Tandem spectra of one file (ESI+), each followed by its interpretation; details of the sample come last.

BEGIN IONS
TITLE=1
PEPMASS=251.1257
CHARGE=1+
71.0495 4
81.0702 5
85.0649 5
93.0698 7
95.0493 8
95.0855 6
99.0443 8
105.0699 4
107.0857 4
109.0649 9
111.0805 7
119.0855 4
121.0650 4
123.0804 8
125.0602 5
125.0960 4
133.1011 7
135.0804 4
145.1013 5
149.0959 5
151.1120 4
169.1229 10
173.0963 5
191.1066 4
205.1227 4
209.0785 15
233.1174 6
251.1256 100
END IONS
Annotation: Likely formula C12H20O4 ([M+Na]+, ion C12H20NaO4+). This ion alone may not settle the call. Confidence 0.88. It comes off at 2.0 min.
Annotated peaks: m/z 251.1256 C12H20NaO4+ precursor; m/z 209.0785 C9H14NaO4+ loss of C3H6; m/z 191.1066 C12H15O2+ loss of H5NaO2; m/z 173.0963 C12H13O+ loss of H7NaO3; m/z 169.1229 C10H17O2+ loss of C2H3NaO2; m/z 151.1120 C10H15O+; m/z 149.0959 C10H13O+; m/z 145.1013 C11H13+; m/z 125.0602 C7H9O2+; m/z 121.0650 C8H9O+; m/z 119.0855 C9H11+; m/z 111.0805 C7H11O+; m/z 109.0649 C7H9O+; m/z 107.0857 C8H11+; m/z 105.0699 C8H9+; m/z 99.0443 C5H7O2+; m/z 95.0855 C7H11+; m/z 95.0493 C6H7O+; m/z 93.0698 C7H9+; m/z 85.0649 C5H9O+; m/z 81.0702 C6H9+; m/z 71.0495 C4H7O+

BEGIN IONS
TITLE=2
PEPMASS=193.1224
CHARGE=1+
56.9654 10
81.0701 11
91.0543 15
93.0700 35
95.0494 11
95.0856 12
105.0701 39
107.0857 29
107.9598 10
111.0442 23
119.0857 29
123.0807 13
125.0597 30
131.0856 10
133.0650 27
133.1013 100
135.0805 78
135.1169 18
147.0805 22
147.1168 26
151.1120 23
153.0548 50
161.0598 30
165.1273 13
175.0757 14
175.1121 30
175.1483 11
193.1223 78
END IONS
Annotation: Likely formula C12H16O2 ([M+H]+, ion C12H17O2+). Confidence 0.77. It comes off at 2.1 min.
Annotated peaks: m/z 193.1223 C12H17O2+ precursor; m/z 175.1121 C12H15O+ loss of H2O; m/z 165.1273 C11H17O+ loss of CO; m/z 151.1120 C10H15O+ loss of C2H2O; m/z 147.1168 C11H15+ loss of CH2O2; m/z 147.0805 C10H11O+ loss of C2H6O; m/z 135.1169 C10H15+ loss of C2H2O2; m/z 133.0650 C9H9O+ loss of C3H8O; m/z 131.0856 C10H11+ loss of C2H6O2; m/z 125.0597 C7H9O2+ loss of C5H8; m/z 119.0857 C9H11+ loss of C3H6O2; m/z 111.0442 C6H7O2+ loss of C6H10; m/z 107.0857 C8H11+ loss of C4H6O2; m/z 105.0701 C8H9+ loss of C4H8O2; m/z 95.0856 C7H11+ loss of C5H6O2; m/z 95.0494 C6H7O+ loss of C6H10O; m/z 93.0700 C7H9+; m/z 91.0543 C7H7+; m/z 81.0701 C6H9+

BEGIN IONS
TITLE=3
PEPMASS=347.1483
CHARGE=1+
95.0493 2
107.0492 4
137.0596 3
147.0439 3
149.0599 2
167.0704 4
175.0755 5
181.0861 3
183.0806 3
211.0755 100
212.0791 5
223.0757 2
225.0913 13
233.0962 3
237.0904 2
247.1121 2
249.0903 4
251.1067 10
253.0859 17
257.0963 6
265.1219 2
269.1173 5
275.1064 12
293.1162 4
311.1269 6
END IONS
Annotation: [M+H]+ of C19H22O6; a weak lead is Oc1ccc2cc1-c1cc(ccc1O)CC(O)C(O)CC(O)C(O)C2 or something close to it. Confidence 0.50. It comes off at 2.1 min.
Candidates for C19H22O6 [M+H]+, with the chance of each: Oc1ccc2cc1-c1cc(ccc1O)CC(O)C(O)CC(O)C(O)C2 (35%); Oc1ccc2cc1-c1cc(ccc1O)CC(O)C(O)C(O)CC(O)C2 (11%); not listed (54%)
Annotated peaks: m/z 311.1269 C19H19O4+ loss of 2 H2O; m/z 293.1162 C19H17O3+ loss of 3 H2O; m/z 275.1064 C19H15O2+ loss of H8O4; m/z 269.1173 C17H17O3+ loss of C2H6O3; m/z 257.0963 C19H13O+ loss of H10O5; m/z 253.0859 C16H13O3+ loss of C3H10O3; m/z 251.1067 C17H15O2+ loss of C2H8O4; m/z 225.0913 C15H13O2+; m/z 211.0755 C14H11O2+; m/z 175.0755 C11H11O2+; m/z 167.0704 C9H11O3+

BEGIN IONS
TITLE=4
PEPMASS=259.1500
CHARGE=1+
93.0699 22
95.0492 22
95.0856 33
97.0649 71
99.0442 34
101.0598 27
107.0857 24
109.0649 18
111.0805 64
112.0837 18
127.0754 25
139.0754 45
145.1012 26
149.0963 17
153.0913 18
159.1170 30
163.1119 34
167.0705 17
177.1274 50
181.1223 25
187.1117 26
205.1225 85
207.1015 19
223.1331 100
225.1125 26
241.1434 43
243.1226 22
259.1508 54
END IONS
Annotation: Low-mass fragments fit 159.1170 C12H15+, 145.1012 C11H13+, 107.0857 C8H11+, 95.0856 C7H11+, 93.0699 C7H9+. It comes off at 2.1 min.

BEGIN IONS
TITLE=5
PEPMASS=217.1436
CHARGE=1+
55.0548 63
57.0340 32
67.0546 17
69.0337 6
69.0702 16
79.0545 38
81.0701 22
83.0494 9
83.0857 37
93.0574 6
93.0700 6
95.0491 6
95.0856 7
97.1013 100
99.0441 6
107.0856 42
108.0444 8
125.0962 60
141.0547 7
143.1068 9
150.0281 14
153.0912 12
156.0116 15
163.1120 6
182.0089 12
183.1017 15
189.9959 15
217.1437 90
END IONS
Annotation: Tentatively the lipid MG 8:1 (C11H20O4, [M+H]+). Confidence 0.54. It comes off at 2.1 min.
Annotated peaks: m/z 217.1437 C11H21O4+ precursor; m/z 183.1017 C10H15O3+ loss of CH6O; m/z 163.1120 C11H15O+ loss of 3 H2O; m/z 153.0912 C9H13O2+ loss of C2H8O2; m/z 143.1068 C8H15O2+ loss of C3H6O2; m/z 107.0856 C8H11+; m/z 99.0441 C5H7O2+; m/z 97.1013 C7H13+; m/z 95.0856 C7H11+; m/z 95.0491 C6H7O+; m/z 93.0700 C7H9+; m/z 83.0857 C6H11+; m/z 83.0494 C5H7O+; m/z 81.0701 C6H9+; m/z 79.0545 C6H7+; m/z 69.0702 C5H9+; m/z 69.0337 C4H5O+; m/z 67.0546 C5H7+; m/z 57.0340 C3H5O+; m/z 55.0548 C4H7+

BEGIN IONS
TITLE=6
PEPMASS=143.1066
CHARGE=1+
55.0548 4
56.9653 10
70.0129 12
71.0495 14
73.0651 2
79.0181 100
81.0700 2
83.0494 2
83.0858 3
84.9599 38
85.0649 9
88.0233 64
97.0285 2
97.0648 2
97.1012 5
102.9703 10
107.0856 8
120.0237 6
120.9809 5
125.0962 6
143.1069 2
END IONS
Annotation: Likely formula C8H14O2 ([M+H]+, ion C8H15O2+). Much of the strong signal is not assigned to this ion. It comes off at 2.0 min.

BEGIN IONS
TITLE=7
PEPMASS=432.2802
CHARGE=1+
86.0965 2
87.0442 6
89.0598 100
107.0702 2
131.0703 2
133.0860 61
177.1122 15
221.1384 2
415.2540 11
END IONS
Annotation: [M+NH4]+ of C18H38O10, probably Nonaethylene glycol, OCCOCCOCCOCCOCCOCCOCCOCCOCCO. Likely class: Organooxygen compounds. Confidence 0.88. It comes off at 2.1 min.
Candidates for C18H38O10 [M+NH4]+, with the chance of each: Nonaethylene glycol, OCCOCCOCCOCCOCCOCCOCCOCCOCCO (88%); not listed (12%)
Annotated peaks: m/z 415.2540 C18H39O10+ loss of NH3; m/z 177.1122 C8H17O4+; m/z 89.0598 C4H9O2+; m/z 87.0442 C4H7O2+

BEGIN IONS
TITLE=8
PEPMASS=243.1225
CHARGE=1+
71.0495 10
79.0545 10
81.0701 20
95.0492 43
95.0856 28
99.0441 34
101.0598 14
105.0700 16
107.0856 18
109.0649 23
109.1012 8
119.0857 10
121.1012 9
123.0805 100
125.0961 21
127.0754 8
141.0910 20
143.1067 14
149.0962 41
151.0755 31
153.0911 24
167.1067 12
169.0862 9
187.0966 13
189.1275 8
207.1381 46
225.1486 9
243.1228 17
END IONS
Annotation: Likely formula C12H18O5 ([M+H]+, ion C12H19O5+). Confidence 0.87. It comes off at 2.0 min.
Annotated peaks: m/z 243.1228 C12H19O5+ precursor; m/z 187.0966 C9H15O4+ loss of C3H4O; m/z 169.0862 C9H13O3+ loss of C3H6O2; m/z 167.1067 C10H15O2+ loss of C2H4O3; m/z 153.0911 C9H13O2+ loss of C3H6O3; m/z 151.0755 C9H11O2+ loss of C3H8O3; m/z 149.0962 C10H13O+ loss of C2H6O4; m/z 143.1067 C8H15O2+; m/z 141.0910 C8H13O2+; m/z 127.0754 C7H11O2+; m/z 119.0857 C9H11+; m/z 109.1012 C8H13+; m/z 109.0649 C7H9O+; m/z 107.0856 C8H11+; m/z 105.0700 C8H9+; m/z 101.0598 C5H9O2+; m/z 99.0441 C5H7O2+; m/z 95.0856 C7H11+; m/z 95.0492 C6H7O+; m/z 81.0701 C6H9+; m/z 79.0545 C6H7+; m/z 71.0495 C4H7O+

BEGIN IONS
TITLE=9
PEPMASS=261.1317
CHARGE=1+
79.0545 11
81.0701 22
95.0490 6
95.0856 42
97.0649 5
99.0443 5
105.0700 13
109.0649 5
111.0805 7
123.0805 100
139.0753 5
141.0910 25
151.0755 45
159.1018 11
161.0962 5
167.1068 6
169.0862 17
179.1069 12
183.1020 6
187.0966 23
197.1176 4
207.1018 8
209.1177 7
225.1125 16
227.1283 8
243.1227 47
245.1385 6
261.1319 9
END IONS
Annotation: Likely formula C12H20O6 ([M+H]+, ion C12H21O6+). Confidence 0.81. It comes off at 2.0 min.
Annotated peaks: m/z 261.1319 C12H21O6+ precursor; m/z 243.1227 C12H19O5+ loss of H2O; m/z 225.1125 C12H17O4+ loss of 2 H2O; m/z 207.1018 C12H15O3+ loss of 3 H2O; m/z 197.1176 C11H17O3+ loss of CH2O2 + H2O; m/z 187.0966 C9H15O4+ loss of C3H6O2; m/z 183.1020 C10H15O3+ loss of C2H6O3; m/z 179.1069 C11H15O2+ loss of CH6O4; m/z 169.0862 C9H13O3+ loss of C3H8O3; m/z 167.1068 C10H15O2+ loss of C2H6O4; m/z 161.0962 C11H13O+; m/z 159.1018 C8H15O3+; m/z 151.0755 C9H11O2+; m/z 141.0910 C8H13O2+; m/z 139.0753 C8H11O2+; m/z 111.0805 C7H11O+; m/z 109.0649 C7H9O+; m/z 105.0700 C8H9+; m/z 99.0443 C5H7O2+; m/z 97.0649 C6H9O+; m/z 95.0856 C7H11+; m/z 95.0490 C6H7O+; m/z 81.0701 C6H9+; m/z 79.0545 C6H7+

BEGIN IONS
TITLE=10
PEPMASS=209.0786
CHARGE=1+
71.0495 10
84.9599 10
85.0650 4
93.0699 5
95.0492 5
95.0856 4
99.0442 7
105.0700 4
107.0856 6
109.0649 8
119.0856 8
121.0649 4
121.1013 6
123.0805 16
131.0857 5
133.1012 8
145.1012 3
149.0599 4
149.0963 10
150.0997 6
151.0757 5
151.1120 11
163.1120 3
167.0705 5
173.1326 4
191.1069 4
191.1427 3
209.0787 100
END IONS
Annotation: Low-mass fragments fit 109.0649 C7H9O+, 107.0856 C8H11+, 99.0442 C5H7O2+, 95.0856 C7H11+, 95.0492 C6H7O+, 93.0699 C7H9+, 85.0650 C5H9O+, 71.0495 C4H7O+. It comes off at 2.0 min.

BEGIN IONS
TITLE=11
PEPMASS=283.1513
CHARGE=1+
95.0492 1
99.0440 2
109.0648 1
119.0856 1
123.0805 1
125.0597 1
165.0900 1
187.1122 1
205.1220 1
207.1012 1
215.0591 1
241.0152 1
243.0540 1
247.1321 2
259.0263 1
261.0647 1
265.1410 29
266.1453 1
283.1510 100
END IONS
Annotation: Likely formula C13H24O5 ([M+Na]+, ion C13H24NaO5+). Confidence 0.79. It comes off at 2.0 min.
Annotated peaks: m/z 283.1510 C13H24NaO5+ precursor; m/z 265.1410 C13H22NaO4+ loss of H2O; m/z 99.0440 C5H7O2+

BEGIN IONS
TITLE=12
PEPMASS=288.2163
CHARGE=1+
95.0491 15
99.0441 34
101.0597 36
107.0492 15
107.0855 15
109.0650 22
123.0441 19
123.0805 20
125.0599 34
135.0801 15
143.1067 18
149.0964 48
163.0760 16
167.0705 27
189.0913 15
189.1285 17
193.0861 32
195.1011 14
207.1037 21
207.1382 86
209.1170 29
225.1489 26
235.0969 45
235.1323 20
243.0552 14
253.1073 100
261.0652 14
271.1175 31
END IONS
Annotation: Likely formula C15H26O4 ([M+NH4]+, ion C15H30NO4+). Confidence 0.80. It comes off at 2.1 min.
Annotated peaks: m/z 225.1489 C13H21O3+ loss of C2H9NO; m/z 207.1382 C13H19O2+ loss of C2H11NO2; m/z 149.0964 C10H13O+; m/z 143.1067 C8H15O2+; m/z 125.0599 C7H9O2+; m/z 123.0441 C7H7O2+; m/z 109.0650 C7H9O+; m/z 107.0855 C8H11+; m/z 107.0492 C7H7O+; m/z 101.0597 C5H9O2+; m/z 99.0441 C5H7O2+; m/z 95.0491 C6H7O+

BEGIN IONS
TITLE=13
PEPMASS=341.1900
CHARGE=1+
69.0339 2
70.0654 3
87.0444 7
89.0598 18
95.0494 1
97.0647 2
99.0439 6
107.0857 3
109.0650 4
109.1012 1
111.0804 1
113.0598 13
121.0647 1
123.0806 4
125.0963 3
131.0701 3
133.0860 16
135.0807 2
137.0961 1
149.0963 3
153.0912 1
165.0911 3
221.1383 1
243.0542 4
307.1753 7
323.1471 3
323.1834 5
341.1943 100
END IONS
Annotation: Low-mass fragments fit 149.0963 C10H13O+, 137.0961 C9H13O+, 113.0598 C6H9O2+, 111.0804 C7H11O+, 109.1012 C8H13+, 109.0650 C7H9O+, 107.0857 C8H11+, 95.0494 C6H7O+, 89.0598 C4H9O2+, 87.0444 C4H7O2+, 70.0654 C4H8N+, 69.0339 C4H5O+. Commonly read as 89.0598 (polyethylene glycol unit), though other structures fit. It comes off at 2.0 min.

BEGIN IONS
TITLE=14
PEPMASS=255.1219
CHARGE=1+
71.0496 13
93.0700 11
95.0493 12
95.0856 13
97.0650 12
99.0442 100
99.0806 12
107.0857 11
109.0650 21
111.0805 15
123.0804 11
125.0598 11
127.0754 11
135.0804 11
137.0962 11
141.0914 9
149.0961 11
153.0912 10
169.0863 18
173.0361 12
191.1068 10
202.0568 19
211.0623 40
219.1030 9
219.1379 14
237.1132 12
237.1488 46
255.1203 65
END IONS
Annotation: Losses from the precursor: C6H10O4 to 109.0650, C6H10O5 to 93.0700. Low-mass fragments fit 149.0961 C10H13O+, 141.0914 C8H13O2+, 137.0962 C9H13O+, 127.0754 C7H11O2+, 125.0598 C7H9O2+, 111.0805 C7H11O+, 109.0650 C7H9O+, 107.0857 C8H11+, 99.0806 C6H11O+, 99.0442 C5H7O2+, 97.0650 C6H9O+, 95.0856 C7H11+, 95.0493 C6H7O+, 93.0700 C7H9+, 71.0496 C4H7O+. It comes off at 2.1 min.

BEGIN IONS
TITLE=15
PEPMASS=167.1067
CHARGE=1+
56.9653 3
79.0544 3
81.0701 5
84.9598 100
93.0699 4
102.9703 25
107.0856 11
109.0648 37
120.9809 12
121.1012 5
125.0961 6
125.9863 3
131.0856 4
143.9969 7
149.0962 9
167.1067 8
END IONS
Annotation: Likely formula C10H14O2 ([M+H]+, ion C10H15O2+). Much of the strong signal is not assigned to this ion. It comes off at 2.0 min.

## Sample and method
Organism or sample type: Homo sapiens
Instrument: Q Exactive
Study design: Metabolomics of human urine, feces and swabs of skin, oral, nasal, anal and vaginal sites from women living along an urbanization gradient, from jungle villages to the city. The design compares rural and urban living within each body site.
Method: C18 positive ESI, Q Exactive
Material: oral cavity
Extract: ethanol-water (9:1)
Clinical group: healthy
Dataset: Amerindians UrbanizationGradient
Keywords: feces, urine, skin, urban
Accession: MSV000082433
